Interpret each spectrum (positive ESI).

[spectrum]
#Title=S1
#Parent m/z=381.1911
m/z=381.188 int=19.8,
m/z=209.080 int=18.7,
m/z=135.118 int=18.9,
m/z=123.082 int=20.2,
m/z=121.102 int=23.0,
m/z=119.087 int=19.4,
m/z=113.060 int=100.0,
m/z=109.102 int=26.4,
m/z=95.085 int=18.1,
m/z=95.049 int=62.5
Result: Best ion formula, uncertain: C20H29O7+. Estimated probability 0.52. Observed at 464 s.
Fragment ions: 95.049 C6H7O+ | 95.085 C7H11+ | 109.102 C8H13+ | 113.060 C6H9O2+ | 119.087 C9H11+ | 121.102 C9H13+ | 135.118 C10H15+ | 209.080 C11H13O4+

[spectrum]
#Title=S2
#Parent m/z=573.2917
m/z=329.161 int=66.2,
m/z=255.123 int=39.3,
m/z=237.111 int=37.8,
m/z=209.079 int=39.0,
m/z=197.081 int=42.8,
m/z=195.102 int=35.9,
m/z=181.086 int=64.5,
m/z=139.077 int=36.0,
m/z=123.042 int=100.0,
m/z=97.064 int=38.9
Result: Ranked ion formulas (unconfirmed): C26H46NaO12+ (96% of fragment height). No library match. Observed at 499 s.

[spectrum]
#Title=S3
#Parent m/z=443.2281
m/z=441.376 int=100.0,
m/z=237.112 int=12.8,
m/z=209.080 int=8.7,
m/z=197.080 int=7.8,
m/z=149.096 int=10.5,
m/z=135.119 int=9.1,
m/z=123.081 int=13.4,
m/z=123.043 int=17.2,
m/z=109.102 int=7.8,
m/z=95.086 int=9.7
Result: Best ion formula, uncertain: C22H35O9+. This spectrum alone may not be enough to confirm it. Much of the strong signal is not assigned to this ion. Observed at 526 s.

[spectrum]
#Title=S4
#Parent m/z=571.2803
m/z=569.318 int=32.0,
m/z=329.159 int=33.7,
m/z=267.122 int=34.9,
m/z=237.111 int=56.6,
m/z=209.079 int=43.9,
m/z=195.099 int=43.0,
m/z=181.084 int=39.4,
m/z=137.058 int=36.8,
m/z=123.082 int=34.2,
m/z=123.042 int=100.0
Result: No confident formula. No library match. Observed at 545 s.

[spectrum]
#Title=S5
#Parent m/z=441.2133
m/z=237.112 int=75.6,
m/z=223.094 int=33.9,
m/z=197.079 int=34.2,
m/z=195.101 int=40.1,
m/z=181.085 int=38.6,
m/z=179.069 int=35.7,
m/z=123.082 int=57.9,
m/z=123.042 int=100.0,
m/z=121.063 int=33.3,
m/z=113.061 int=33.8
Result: Fragments with one fitting formula: 113.061 C6H9O2+. No confident formula. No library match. Observed at 546 s.

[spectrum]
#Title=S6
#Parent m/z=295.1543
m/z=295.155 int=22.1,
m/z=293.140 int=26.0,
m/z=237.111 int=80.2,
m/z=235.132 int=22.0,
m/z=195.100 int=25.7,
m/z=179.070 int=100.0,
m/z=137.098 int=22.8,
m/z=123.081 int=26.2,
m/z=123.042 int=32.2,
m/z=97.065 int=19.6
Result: Best ion formula, uncertain: C16H23O5+. This spectrum alone may not be enough to confirm it. Estimated probability 0.56. Observed at 547 s.
Fragment ions: 97.065 C6H9O+ | 137.098 C9H13O+ | 179.070 C10H11O3+ | 195.100 C11H15O3+ | 235.132 C14H19O3+ | 237.111 C13H17O4+ | 295.155 precursor

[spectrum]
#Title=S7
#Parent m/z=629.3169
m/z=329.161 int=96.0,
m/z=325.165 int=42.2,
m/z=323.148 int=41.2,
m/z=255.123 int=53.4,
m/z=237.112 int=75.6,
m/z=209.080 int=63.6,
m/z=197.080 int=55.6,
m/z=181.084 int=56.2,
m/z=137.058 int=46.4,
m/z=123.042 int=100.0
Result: Ranked ion formulas (unconfirmed): C29H50NaO13+ (100% of fragment height). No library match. Observed at 552 s.

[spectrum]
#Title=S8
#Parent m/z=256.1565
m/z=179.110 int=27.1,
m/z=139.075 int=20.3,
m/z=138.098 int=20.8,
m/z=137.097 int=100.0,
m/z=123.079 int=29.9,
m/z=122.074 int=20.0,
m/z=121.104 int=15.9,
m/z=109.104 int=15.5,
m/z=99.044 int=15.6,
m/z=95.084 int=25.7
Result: The ion is C13H22NO4+. This scan alone may not settle the call. Estimated probability 0.95. Observed at 554 s.
Fragment ions: 95.084 C7H11+ | 99.044 C5H7O2+ | 137.097 C9H13O+ | 139.075 C8H11O2+

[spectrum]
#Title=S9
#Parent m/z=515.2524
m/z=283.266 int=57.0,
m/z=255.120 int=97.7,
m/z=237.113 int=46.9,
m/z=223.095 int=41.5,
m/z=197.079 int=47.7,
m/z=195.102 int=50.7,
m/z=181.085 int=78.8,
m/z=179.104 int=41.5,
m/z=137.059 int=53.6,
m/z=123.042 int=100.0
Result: No confident formula. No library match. Observed at 556 s.

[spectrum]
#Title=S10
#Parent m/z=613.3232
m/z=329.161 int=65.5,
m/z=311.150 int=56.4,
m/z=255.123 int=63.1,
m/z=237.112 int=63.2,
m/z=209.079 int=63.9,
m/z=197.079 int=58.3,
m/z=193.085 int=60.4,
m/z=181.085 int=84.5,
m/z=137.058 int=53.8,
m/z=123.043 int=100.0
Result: No confident formula. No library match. Observed at 557 s.

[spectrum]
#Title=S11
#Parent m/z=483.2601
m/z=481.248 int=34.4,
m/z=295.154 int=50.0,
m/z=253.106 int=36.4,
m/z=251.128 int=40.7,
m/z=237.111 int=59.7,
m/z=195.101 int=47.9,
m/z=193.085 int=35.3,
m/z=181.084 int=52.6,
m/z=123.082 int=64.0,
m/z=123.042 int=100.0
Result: No confident formula. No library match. Observed at 559 s.

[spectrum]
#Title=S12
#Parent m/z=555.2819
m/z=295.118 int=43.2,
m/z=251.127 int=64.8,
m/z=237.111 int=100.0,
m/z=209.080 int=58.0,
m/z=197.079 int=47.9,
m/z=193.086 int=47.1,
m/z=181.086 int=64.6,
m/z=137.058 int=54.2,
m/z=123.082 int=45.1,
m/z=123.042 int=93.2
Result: No confident formula. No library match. Observed at 559 s.

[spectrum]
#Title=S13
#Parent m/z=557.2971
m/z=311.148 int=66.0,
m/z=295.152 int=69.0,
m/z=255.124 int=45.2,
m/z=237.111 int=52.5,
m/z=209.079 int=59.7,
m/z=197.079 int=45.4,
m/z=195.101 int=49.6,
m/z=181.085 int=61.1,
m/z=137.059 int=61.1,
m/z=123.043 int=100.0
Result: Ranked ion formulas (unconfirmed): C26H46NaO11+ (100% of fragment height). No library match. Observed at 563 s.

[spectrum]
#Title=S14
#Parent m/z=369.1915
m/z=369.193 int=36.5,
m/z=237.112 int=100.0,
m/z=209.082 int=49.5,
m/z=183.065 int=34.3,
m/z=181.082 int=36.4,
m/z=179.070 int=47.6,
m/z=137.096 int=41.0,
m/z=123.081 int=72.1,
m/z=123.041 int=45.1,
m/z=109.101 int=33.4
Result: C17H30NaO7+; most likely C17H30O7 as [M+Na]+. No structure assigned. This scan alone may not settle the call. Estimated probability 0.81. Observed at 563 s.
Fragment ions: 109.101 C8H13+ | 123.041 C5H8NaO2+ | 137.096 C9H13O+ | 179.070 C10H11O3+ | 183.065 C9H11O4+ | 237.112 C11H18NaO4+ | 369.193 precursor

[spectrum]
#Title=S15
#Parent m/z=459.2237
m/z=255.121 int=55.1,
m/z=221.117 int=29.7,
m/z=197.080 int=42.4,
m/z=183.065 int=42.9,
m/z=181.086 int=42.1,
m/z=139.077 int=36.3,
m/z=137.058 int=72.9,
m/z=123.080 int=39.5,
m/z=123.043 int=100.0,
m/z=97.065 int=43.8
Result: No confident formula. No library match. Observed at 564 s.

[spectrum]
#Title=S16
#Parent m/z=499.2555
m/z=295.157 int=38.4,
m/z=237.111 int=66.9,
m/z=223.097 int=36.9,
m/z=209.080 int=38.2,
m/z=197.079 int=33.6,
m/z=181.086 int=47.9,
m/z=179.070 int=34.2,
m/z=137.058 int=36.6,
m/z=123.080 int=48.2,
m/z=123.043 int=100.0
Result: No confident formula. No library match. Observed at 567 s.

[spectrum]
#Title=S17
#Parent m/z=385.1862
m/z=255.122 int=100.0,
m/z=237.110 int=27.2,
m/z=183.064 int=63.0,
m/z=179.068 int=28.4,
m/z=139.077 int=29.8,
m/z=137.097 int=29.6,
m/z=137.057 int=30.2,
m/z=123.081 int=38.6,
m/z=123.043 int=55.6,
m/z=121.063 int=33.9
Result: No confident formula. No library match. Observed at 568 s.

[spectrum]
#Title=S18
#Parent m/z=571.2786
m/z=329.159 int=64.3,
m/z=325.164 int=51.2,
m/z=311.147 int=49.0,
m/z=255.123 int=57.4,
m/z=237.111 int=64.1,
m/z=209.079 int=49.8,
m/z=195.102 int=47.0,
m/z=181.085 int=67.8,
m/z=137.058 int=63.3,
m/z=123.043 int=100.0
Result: No confident formula. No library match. Observed at 572 s.

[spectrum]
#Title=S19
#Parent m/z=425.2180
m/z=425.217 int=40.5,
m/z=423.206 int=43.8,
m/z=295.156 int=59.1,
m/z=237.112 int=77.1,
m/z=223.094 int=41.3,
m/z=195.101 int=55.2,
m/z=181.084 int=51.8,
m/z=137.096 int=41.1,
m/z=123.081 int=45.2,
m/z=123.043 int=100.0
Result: C20H34NaO8+; most likely C20H34O8 as [M+Na]+. No structure assigned. Estimated probability 0.85. Observed at 573 s.
Fragment ions: 123.043 C5H8NaO2+ | 137.096 C9H13O+ | 181.084 C8H14NaO3+ | 195.101 C11H15O3+ | 223.094 C10H16NaO4+ | 295.156 C16H23O5+ | 425.217 precursor

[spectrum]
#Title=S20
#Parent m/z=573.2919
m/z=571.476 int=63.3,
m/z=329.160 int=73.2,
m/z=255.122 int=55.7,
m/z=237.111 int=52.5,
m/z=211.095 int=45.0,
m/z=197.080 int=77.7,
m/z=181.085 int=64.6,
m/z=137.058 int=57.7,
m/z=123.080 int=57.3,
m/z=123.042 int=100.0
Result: No confident formula. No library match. Observed at 575 s.

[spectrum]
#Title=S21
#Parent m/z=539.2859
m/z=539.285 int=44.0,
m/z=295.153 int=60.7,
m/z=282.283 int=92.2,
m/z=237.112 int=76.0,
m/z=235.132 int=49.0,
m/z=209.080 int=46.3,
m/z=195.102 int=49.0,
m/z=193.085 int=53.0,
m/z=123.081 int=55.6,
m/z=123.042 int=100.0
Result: No confident formula. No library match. Observed at 576 s.

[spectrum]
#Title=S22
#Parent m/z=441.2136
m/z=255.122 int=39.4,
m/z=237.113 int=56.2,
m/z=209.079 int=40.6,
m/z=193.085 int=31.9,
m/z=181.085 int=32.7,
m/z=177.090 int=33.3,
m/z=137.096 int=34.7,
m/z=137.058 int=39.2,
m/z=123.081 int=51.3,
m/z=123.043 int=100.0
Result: C20H34NaO9+; most likely C20H34O9 as [M+Na]+. No structure assigned. This scan alone may not settle the call. Estimated probability 0.77. Observed at 577 s.
Fragment ions: 123.043 C5H8NaO2+ | 137.058 C6H10NaO2+ | 137.096 C9H13O+ | 177.090 C9H14NaO2+ | 193.085 C11H13O3+ | 237.113 C13H17O4+

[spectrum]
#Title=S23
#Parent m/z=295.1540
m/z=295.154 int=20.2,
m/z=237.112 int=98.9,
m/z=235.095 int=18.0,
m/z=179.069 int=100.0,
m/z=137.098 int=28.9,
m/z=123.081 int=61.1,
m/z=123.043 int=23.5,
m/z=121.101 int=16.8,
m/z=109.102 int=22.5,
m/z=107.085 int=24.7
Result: Best ion formula, uncertain: C16H23O5+. This spectrum alone may not be enough to confirm it. Estimated probability 0.65. Observed at 578 s.
Fragment ions: 107.085 C8H11+ | 109.102 C8H13+ | 121.101 C9H13+ | 179.069 C10H11O3+ | 237.112 C13H17O4+ | 295.154 precursor

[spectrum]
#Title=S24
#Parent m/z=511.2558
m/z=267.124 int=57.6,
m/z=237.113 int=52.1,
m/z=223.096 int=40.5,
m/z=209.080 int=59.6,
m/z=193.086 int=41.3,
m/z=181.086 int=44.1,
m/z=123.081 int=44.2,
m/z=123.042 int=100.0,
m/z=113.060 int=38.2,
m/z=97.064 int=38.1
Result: No confident formula. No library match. Observed at 584 s.

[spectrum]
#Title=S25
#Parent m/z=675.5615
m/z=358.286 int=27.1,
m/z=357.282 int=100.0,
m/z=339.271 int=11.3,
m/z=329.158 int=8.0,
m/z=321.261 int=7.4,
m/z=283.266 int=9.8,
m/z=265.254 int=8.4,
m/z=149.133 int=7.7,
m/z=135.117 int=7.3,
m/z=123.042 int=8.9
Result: C42H75O6+; most likely C42H74O6 as [M+H]+. No structure assigned. Estimated probability 0.86. Observed at 588 s.
Chance of each structure for C42H74O6 [M+H]+: CCCCCCC(O)CCCCCCCCCCC(=O)OC1CCC2(C)C(CCC3C2CC(O)C2(C)C(C(C)CCC(=O)O)CCC32)C1 (in silico): 0.08 | CCCCCCC(O)CCCCCCCCCCC(=O)OC1CCC2(C)C(C1)CC(O)C1C2CCC2(C)C(C(C)CCC(=O)O)CCC12 (in silico): 0.06 | none of these: 0.86
Fragment ions: 135.117 C10H15+ | 149.133 C11H17+ | 265.254 C18H33O+ | 283.266 C18H35O2+ | 321.261 C17H37O5+ | 339.271 C24H35O+ | 357.282 C24H37O2+

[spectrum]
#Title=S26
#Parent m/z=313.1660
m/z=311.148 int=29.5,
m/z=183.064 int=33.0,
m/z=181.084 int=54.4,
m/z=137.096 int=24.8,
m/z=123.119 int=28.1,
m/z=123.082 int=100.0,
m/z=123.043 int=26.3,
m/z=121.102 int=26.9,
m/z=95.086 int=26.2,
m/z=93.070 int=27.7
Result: Best ion formula, uncertain: C16H25O6+. Estimated probability 0.54. Observed at 588 s.
Fragment ions: 93.070 C7H9+ | 95.086 C7H11+ | 121.102 C9H13+ | 123.043 C7H7O2+ | 137.096 C9H13O+

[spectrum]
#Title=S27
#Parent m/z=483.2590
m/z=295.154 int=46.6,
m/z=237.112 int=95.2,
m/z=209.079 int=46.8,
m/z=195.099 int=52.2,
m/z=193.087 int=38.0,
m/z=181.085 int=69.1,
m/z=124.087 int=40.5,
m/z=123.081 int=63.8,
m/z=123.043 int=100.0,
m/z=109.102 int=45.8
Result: Fragments with one fitting formula: 109.102 C8H13+. No confident formula. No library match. Observed at 590 s.

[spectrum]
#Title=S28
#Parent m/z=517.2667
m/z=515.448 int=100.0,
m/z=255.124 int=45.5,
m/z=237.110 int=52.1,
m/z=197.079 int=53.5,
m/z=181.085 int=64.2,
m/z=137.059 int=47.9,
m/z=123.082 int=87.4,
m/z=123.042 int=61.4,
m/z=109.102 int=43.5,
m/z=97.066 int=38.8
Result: Fragments with one fitting formula: 109.102 C8H13+, 97.066 C6H9O+. No confident formula. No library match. Observed at 592 s.

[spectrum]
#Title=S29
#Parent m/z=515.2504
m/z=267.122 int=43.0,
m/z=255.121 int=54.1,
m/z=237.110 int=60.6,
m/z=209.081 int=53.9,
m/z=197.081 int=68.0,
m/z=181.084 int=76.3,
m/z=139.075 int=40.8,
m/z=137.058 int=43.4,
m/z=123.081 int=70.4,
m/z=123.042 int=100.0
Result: No confident formula. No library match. Observed at 593 s.

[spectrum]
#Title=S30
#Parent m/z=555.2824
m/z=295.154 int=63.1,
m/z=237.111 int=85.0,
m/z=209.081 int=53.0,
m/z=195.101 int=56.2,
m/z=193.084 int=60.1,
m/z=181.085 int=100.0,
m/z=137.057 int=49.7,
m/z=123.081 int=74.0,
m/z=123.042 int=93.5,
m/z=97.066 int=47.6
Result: Fragments with one fitting formula: 97.066 C6H9O+. No confident formula. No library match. Observed at 594 s.

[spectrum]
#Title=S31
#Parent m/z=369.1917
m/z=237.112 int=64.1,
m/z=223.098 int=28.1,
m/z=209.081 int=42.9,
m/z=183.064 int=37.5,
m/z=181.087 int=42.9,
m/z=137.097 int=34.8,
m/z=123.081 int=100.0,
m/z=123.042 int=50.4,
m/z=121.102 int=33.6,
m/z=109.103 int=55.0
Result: C17H30NaO7+; most likely C17H30O7 as [M+Na]+. No structure assigned. This scan alone may not settle the call. Estimated probability 0.73. Observed at 596 s.
Fragment ions: 109.103 C8H13+ | 121.102 C9H13+ | 123.042 C5H8NaO2+ | 137.097 C9H13O+ | 181.087 C10H13O3+ | 183.064 C7H12NaO4+

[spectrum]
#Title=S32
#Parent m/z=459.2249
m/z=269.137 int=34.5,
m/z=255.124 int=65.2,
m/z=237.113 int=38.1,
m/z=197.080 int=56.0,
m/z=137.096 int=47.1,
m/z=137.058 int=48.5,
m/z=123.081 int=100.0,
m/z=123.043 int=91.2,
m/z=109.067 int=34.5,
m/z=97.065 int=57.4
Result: Ranked ion formulas (unconfirmed): C23H31N4O6+ (95% of fragment height). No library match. Observed at 599 s.

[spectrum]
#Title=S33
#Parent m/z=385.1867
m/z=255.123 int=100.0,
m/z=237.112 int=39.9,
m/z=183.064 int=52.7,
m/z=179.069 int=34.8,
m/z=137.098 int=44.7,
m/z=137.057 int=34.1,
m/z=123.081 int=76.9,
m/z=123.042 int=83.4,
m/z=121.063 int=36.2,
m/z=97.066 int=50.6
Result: Fragments with one fitting formula: 97.066 C6H9O+. No confident formula. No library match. Observed at 599 s.

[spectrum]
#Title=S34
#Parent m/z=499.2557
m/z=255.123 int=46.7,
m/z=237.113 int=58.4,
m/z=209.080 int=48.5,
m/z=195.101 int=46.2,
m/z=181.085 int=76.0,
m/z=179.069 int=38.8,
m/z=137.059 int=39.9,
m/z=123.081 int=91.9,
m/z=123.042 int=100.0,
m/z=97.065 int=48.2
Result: Best ion formula, uncertain: C23H40NaO10+. Estimated probability 0.56. Observed at 600 s.
Fragment ions: 97.065 C6H9O+ | 123.042 C5H8NaO2+ | 181.085 C8H14NaO3+ | 237.113 C13H17O4+ | 255.123 C13H19O5+

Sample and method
Sample origin: Homo sapiens
MS platform: maXis
Preparation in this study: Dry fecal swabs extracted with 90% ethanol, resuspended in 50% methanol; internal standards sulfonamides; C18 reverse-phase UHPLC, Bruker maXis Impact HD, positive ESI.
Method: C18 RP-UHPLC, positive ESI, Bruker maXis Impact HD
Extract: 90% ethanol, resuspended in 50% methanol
Material: feces (swab extract)
Project: feeding study
Repository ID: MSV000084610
